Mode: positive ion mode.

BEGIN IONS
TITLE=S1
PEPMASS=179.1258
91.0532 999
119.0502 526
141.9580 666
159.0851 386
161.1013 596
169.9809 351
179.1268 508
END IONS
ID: Tentative composition C11H16NO+. The selected precursor is its M+1 isotope peak. It comes off at 170 s.

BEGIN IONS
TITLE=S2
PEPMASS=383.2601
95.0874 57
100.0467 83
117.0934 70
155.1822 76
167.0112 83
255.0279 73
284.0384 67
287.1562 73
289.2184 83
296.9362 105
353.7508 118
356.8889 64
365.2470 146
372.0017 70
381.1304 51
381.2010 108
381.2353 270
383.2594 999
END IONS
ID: Tentative composition C25H35O3+. This scan alone may not settle the call. It comes off at 325 s.

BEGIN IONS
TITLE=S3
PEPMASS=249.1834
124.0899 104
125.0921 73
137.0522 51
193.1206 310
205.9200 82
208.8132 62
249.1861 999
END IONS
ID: Tentative composition C16H25O2+. This scan alone may not settle the call. It comes off at 360 s.

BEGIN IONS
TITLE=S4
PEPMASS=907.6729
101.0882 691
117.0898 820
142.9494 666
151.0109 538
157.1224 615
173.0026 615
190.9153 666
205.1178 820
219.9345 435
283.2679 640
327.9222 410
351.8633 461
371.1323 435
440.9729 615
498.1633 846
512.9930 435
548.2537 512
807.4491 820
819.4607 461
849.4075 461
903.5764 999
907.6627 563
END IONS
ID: Tentative composition C45H96NO16+. The selected precursor is its M+1 isotope peak. It comes off at 383 s.

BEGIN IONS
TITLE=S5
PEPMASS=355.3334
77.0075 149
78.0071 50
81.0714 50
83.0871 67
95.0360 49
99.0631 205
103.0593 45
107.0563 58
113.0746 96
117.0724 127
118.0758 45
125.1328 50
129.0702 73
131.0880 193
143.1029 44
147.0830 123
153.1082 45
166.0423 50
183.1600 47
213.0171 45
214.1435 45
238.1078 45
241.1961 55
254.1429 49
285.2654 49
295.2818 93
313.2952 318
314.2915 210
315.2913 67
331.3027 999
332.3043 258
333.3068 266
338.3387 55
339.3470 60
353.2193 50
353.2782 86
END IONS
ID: By mass alone: 129.0702 C10H9+, 125.1328 C9H17+. It comes off at 439 s.

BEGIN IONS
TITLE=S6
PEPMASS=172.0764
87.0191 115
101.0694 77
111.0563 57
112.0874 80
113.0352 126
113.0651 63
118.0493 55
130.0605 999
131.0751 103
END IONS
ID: Tentative composition C11H10NO+. This scan alone may not settle the call. Some main peaks are unassigned, so the spectrum may be mixed. It comes off at 562 s.

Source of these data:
MS platform: maXis
Study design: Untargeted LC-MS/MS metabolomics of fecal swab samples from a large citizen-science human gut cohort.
Sample: run type: blank
Project: AmericanGut3K dataset
